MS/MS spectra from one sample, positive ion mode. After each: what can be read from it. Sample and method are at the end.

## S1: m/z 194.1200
INTENSE:
194.117 [C11H16NO2+ (precursor)] 135.044 [C8H7O2+ (loss of C3H9N)]
MODERATE:
58.066 [C3H8N+]
FAINT:
180.196 136.048 131.890 107.049 91.054 89.060 83.959
Result: C11H16NO2+; most likely C11H15NO2 as [M+H]+. No structure assigned. Confidence 0.82. Retention time: 0.6 min.
Possible structures for C11H15NO2 [M+H]+ (probability): 0.20 Butyl 4-aminobenzoate, CCCCOC(=O)c1ccc(N)cc1; 0.04 pentyl pyridine-4-carboxylate, CCCCCOC(=O)c1ccncc1; 0.76 something else

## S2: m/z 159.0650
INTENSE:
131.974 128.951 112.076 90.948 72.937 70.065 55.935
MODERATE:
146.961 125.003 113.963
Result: No annotation. Retention time: 0.6 min.

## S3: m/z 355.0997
INTENSE:
355.100 [C14H20NaO9+ (precursor)]
MODERATE:
193.047 [C8H10NaO4+] 192.039 [C8H9NaO4+•]
FAINT:
339.173 321.149 244.155 192.023 185.042 [C6H10NaO5+] 151.009 78.949
Result: Tentative composition C14H20NaO9+. A better scan would help confirm this. Confidence 0.90. Retention time: 0.6 min.
Possible structures for C14H20O9 [M+Na]+ (probability): 0.08 COc1ccc(O)c(OC2OC(CO)C(O)C(O)C2O)c1OC; 0.07 Koaburaside, COc1cc(OC2OC(CO)C(O)C(O)C2O)cc(OC)c1O; 0.07 COc1c(OC2OC(CO)C(O)C(O)C2O)ccc(CO)c1O; 0.03 COc1c(OC2OC(CO)C(O)C(O)C2O)cc(C)c(O)c1O (in silico); 0.75 something else

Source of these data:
Organism: Homo sapiens
Instrument: Q Exactive
Study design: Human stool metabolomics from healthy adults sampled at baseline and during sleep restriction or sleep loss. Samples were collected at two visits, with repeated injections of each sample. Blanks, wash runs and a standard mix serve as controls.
Material: stool
Time: visit 1
Treatment: sleep restriction/sleep loss
Extract: ethanol-water (9:1)
Method: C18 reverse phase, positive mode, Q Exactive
Title: ONR Primary - Stool
MassIVE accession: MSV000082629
